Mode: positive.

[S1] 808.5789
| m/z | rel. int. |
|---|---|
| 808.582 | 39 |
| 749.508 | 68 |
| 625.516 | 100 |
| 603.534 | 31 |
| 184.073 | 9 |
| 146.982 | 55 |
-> Best ion formula, uncertain: C44H84NNaO8P+. Class: Glycerophospholipids. Eluted at 20.9 min.
Assigned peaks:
- m/z 808.582 C44H84NNaO8P+ (precursor)
- m/z 749.508 C41H75NaO8P+
- m/z 146.982 C2H5NaO4P+

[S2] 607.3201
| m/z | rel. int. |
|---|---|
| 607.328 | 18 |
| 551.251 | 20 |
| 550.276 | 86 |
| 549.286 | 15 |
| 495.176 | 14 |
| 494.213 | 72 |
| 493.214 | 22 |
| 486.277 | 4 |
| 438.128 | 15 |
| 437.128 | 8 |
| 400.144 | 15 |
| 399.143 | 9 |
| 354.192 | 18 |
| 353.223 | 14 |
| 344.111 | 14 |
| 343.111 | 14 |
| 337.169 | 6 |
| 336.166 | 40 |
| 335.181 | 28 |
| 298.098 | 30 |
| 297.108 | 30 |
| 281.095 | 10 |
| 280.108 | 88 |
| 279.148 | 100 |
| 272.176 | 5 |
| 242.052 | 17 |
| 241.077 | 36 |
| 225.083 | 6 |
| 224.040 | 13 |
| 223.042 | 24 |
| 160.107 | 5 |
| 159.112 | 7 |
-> Best ion formula, uncertain: C33H51O6P2+. What was isolated is the M+2 isotope of that ion. Eluted at 20.2 min.

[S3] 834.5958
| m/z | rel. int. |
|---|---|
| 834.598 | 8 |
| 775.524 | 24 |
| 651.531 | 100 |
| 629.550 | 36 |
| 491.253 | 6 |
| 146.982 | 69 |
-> Best ion formula, uncertain: C46H86NNaO8P+. Class: Glycerophospholipids. Eluted at 21.1 min.
Assigned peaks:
- m/z 834.598 C46H86NNaO8P+ (precursor)
- m/z 775.524 C43H77NaO8P+
- m/z 491.253 C25H41NaO6P+
- m/z 146.982 C2H5NaO4P+

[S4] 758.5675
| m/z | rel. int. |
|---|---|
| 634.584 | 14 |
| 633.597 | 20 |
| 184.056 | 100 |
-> Ion formula C42H81NO8P+; adduct and structure open. A better scan would help confirm this. Eluted at 19.8 min.

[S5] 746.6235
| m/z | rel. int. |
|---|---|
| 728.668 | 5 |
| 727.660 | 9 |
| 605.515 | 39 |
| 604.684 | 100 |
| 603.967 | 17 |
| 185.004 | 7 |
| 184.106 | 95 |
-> Best ion formula, uncertain: C42H86N2O6P+. What was isolated is the M+1 isotope of that ion. Eluted at 21.1 min.

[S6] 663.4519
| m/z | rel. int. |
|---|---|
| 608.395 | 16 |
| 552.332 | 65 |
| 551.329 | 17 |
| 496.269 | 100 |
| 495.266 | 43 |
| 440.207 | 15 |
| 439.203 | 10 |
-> [M+H]+ of C42H63O4P, probably Tris(2,4-di-tert-butylphenyl)phosphate, CC(C)(C)c1ccc(OP(=O)(Oc2ccc(C(C)(C)C)cc2C(C)(C)C)Oc2ccc(C(C)(C)C)cc2C(C)(C)C)c(C(C)(C)C)c1. Eluted at 21.0 min.

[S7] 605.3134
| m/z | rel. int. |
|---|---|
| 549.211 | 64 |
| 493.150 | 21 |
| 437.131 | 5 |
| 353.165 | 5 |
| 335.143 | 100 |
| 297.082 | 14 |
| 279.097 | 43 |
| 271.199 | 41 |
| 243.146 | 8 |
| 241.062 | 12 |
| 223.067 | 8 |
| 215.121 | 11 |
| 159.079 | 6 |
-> Ion formula C33H51O6P2+; adduct and structure open. A better scan would help confirm this. Eluted at 20.3 min.

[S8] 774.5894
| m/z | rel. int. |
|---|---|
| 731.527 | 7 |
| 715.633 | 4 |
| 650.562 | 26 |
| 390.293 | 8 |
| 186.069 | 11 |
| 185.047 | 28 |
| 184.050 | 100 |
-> Best ion formula, uncertain: C46H80NO8+. A better scan would help confirm this. Eluted at 19.9 min.

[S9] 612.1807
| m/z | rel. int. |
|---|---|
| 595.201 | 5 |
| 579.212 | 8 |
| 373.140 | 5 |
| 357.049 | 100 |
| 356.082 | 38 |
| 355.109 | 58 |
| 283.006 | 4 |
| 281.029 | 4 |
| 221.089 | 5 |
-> Tentative formulas, best first: C29H30N3O12+, score 0.10. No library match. Eluted at 20.3 min.

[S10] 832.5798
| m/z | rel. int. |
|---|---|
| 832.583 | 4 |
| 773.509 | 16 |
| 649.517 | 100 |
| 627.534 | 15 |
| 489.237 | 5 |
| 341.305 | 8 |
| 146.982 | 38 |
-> A weak lead: PC 38:4, C46H84NO8P, [M+Na]+. Eluted at 20.6 min.
Assigned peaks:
- m/z 832.583 C46H84NNaO8P+ (precursor)
- m/z 773.509 C43H75NaO8P+
- m/z 489.237 C25H39NaO6P+
- m/z 341.305 C21H41O3+
- m/z 146.982 C2H5NaO4P+

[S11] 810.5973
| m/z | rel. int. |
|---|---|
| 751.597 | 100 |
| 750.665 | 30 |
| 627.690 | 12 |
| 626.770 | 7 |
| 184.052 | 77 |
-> Likely formula C46H84NO8P ([M+H]+, ion C46H85NO8P+). Class: Glycerophospholipids. A better scan would help confirm this. Eluted at 20.7 min.
Assigned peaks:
- m/z 751.597 C45H84O6P+

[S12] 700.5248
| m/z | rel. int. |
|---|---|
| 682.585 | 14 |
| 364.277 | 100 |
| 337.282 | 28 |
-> Ion formula C39H75NO7P+; adduct and structure open. Class: Glycerophospholipids. A better scan would help confirm this. Eluted at 20.3 min.

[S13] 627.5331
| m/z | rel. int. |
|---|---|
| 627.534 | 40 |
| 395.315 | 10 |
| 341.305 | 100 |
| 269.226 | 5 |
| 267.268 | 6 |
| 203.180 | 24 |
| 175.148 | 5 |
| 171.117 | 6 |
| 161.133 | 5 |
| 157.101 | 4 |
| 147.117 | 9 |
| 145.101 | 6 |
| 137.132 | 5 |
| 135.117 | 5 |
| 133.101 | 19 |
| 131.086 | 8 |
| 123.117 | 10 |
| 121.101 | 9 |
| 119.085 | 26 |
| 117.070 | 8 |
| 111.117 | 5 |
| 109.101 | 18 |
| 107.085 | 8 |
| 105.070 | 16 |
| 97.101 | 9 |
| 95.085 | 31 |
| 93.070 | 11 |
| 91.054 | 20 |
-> Best ion formula, uncertain: C41H71O4+. Eluted at 20.9 min.
Assigned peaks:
- m/z 627.534 C41H71O4+ (precursor)
- m/z 395.315 C24H43O4+
- m/z 341.305 C21H41O3+
- m/z 269.226 C20H29+
- m/z 267.268 C18H35O+
- m/z 203.180 C15H23+
- m/z 175.148 C13H19+
- m/z 171.117 C13H15+
- m/z 161.133 C12H17+
- m/z 157.101 C12H13+
- m/z 147.117 C11H15+
- m/z 145.101 C11H13+
- m/z 137.132 C10H17+
- m/z 135.117 C10H15+
- m/z 133.101 C10H13+
- m/z 131.086 C10H11+
- m/z 123.117 C9H15+
- m/z 121.101 C9H13+
- m/z 119.085 C9H11+
- m/z 117.070 C9H9+
- m/z 111.117 C8H15+
- m/z 109.101 C8H13+
- m/z 107.085 C8H11+
- m/z 105.070 C8H9+
- m/z 97.101 C7H13+
- m/z 95.085 C7H11+
- m/z 93.070 C7H9+
- m/z 91.054 C7H7+

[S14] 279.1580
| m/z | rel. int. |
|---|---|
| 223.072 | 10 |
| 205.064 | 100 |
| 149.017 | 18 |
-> Ion formula C16H23O4+; adduct and structure open. A better scan would help confirm this. Some main peaks are unassigned, so the spectrum may be mixed. Eluted at 20.2 min.

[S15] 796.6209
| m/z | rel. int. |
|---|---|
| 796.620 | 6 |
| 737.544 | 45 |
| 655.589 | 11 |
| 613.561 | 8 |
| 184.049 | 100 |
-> Likely formula C46H88NO8P ([M+H-H2O]+, ion C46H87NO7P+). A better scan would help confirm this. Eluted at 21.1 min.

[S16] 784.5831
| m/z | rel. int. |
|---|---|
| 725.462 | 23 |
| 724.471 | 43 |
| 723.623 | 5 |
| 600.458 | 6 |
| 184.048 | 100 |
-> Best ion formula, uncertain: C44H83NO8P+. A better scan would help confirm this. Eluted at 20.1 min.
Assigned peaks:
- m/z 600.458 C30H67NO8P+

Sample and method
Species: Homo sapiens
Study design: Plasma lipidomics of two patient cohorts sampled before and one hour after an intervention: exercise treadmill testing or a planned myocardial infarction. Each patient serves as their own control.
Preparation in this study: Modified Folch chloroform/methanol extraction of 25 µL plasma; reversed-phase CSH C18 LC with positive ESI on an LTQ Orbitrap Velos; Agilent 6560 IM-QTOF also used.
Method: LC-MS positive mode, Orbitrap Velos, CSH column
Material: plasma
Extract: modified Folch chloroform/methanol
Data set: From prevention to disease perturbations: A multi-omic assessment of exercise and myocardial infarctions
